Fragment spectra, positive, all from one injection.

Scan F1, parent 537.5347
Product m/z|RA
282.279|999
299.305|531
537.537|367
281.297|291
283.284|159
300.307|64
Tentatively N-[2-(hexadecanoylamino)ethyl]hexadecanamide, CCCCCCCCCCCCCCCC(=O)NCCNC(=O)CCCCCCCCCCCCCCC or a related isomer (C34H68N2O2, [M+H]+). Class: Fatty Acyls. Confidence 0.68. RT = 448 s.
Fragment ions: 537.537 = precursor; 299.305 = C18H39N2O+; 282.279 = C18H36NO+
Ranked candidates for C34H68N2O2 [M+H]+: 0.68 N-[2-(hexadecanoylamino)ethyl]hexadecanamide, CCCCCCCCCCCCCCCC(=O)NCCNC(=O)CCCCCCCCCCCCCCC; 0.32 not listed

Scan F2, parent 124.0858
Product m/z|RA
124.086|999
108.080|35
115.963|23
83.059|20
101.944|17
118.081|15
Ion formula C6H10N3+; adduct and structure open. This scan alone may not settle the call. RT = 468 s

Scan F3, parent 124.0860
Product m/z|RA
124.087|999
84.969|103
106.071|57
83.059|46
Tentative composition C6H10N3+. This scan alone may not settle the call. RT = 355 s

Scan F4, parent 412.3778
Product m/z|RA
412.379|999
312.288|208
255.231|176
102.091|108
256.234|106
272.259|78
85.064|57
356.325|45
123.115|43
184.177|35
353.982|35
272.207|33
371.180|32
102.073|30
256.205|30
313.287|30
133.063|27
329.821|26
Tentative composition C25H50NO3+. Confidence 0.82. RT = 273 s.
Fragment ions: 412.379 = precursor; 313.287 = C23H37+; 312.288 = C19H38NO2+; 255.231 = C16H31O2+; 133.063 = C9H9O+; 123.115 = C9H15+; 102.091 = C5H12NO+; 85.064 = C5H9O+

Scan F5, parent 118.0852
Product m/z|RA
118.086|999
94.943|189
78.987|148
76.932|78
Ion formula C5H12NO2+; adduct and structure open. This scan alone may not settle the call. RT = 337 s

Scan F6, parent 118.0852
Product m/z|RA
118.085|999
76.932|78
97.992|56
Ion formula C5H12NO2+; adduct and structure open. This scan alone may not settle the call. RT = 373 s

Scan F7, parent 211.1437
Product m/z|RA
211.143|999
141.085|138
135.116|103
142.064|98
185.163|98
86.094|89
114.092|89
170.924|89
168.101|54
Tentative composition C11H19N2O2+. RT = 458 s

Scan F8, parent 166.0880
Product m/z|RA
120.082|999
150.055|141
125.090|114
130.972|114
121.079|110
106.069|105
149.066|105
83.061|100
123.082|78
Formula: undetermined. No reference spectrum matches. RT = 419 s

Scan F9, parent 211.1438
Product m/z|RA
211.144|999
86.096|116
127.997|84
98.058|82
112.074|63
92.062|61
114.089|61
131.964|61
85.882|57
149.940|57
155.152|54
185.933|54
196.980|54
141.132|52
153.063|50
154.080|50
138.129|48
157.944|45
Tentatively Cyclo(proline-leucine), CC(C)CC1NC(=O)C2CCCN2C1=O or a related isomer (C11H18N2O2, [M+H]+). RT = 302 s

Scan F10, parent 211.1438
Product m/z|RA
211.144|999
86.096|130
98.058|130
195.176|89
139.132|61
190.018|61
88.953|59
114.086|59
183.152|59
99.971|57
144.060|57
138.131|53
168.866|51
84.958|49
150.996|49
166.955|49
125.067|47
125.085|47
Tentatively Cyclo(proline-leucine), CC(C)CC1NC(=O)C2CCCN2C1=O or a related isomer (C11H18N2O2, [M+H]+). RT = 269 s

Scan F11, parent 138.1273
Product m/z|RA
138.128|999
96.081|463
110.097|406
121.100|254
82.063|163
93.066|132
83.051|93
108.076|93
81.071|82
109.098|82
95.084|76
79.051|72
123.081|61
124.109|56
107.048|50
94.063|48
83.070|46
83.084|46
Ion formula C9H16N+; adduct and structure open. This scan alone may not settle the call. RT = 212 s

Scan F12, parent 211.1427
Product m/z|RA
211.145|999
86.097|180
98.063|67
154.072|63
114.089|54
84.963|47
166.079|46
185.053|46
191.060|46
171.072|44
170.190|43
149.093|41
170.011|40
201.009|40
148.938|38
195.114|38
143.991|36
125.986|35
Fragments with one fitting formula: 86.097 C5H12N+. Formula: undetermined. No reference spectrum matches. RT = 223 s

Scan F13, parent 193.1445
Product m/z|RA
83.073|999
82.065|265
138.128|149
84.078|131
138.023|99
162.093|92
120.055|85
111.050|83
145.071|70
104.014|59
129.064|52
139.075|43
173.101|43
Ion C10H17N4+, likely [M+H]+ of C10H16N4; structure open. This scan alone may not settle the call. Confidence 0.71. RT = 211 s.
Fragment ions: 138.128 = C9H16N+; 120.055 = C6H6N3+; 82.065 = C5H8N+

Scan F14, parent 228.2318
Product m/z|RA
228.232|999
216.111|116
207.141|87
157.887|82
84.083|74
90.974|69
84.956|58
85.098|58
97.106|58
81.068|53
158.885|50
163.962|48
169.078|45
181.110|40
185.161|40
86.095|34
Ion formula C14H30NO+; adduct and structure open. This scan alone may not settle the call. RT = 379 s

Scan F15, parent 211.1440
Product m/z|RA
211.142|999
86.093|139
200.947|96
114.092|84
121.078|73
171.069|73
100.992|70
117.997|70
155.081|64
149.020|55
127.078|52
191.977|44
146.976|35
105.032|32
Ion C11H19N2O2+, likely [M+H]+ of C11H18N2O2; structure open. RT = 394 s

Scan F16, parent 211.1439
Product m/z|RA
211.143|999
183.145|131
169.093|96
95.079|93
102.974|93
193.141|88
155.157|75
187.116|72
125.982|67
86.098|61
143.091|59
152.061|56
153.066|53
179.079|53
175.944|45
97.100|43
Ion C11H19N2O2+, likely [M+H]+ of C11H18N2O2; structure open. RT = 362 s

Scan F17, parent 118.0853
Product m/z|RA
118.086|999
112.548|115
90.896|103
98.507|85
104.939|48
Tentative composition C5H12NO2+. This scan alone may not settle the call. RT = 253 s

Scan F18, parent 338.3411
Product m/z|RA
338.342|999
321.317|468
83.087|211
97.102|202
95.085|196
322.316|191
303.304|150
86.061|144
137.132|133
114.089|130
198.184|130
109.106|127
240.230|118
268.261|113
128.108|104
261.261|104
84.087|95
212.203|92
Ion formula C22H44NO+; adduct and structure open. RT = 466 s

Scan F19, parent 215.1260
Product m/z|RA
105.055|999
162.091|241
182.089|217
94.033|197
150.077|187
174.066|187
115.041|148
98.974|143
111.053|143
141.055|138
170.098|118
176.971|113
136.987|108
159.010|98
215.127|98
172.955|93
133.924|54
Tentative composition C10H16N4Na+. This ion alone may not settle the call. RT = 213 s

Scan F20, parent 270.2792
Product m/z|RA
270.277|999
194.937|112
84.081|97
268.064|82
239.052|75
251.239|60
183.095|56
Tentative composition C17H36NO+. RT = 409 s

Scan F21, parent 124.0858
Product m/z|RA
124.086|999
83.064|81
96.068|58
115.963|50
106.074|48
Ion formula C6H10N3+; adduct and structure open. This scan alone may not settle the call. RT = 418 s

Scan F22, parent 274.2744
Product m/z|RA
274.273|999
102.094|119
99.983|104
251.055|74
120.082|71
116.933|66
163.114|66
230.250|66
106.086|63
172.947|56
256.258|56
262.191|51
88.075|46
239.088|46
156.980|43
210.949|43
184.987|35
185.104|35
Tentative composition C16H36NO2+. RT = 206 s

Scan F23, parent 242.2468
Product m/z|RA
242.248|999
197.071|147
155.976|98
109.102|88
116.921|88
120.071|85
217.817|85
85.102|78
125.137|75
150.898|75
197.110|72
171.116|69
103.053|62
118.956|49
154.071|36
Tentative composition C15H32NO+. This scan alone may not settle the call. RT = 358 s

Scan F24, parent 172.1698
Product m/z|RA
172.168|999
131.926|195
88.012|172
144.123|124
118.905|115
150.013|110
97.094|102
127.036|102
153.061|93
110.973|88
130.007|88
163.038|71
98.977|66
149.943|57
Tentative composition C10H22NO+. RT = 275 s

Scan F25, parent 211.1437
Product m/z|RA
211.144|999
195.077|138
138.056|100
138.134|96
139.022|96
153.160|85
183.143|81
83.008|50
Ion C11H19N2O2+, likely [M+H]+ of C11H18N2O2; structure open. RT = 426 s

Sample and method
Source given for the study: Homo sapiens
Mass spectrometer: maXis
Preparation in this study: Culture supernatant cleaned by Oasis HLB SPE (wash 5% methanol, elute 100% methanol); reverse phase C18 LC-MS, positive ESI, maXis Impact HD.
Material: culture supernatant
Strain: Streptococcus sp. OBRC6
Setting: aerobic
Medium: reinforced clostridial medium
Extract: SPE, 100% methanol elution
Method: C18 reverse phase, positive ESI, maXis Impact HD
Dataset: HMP cultures full set
Tags: bacteria, cultures, gut
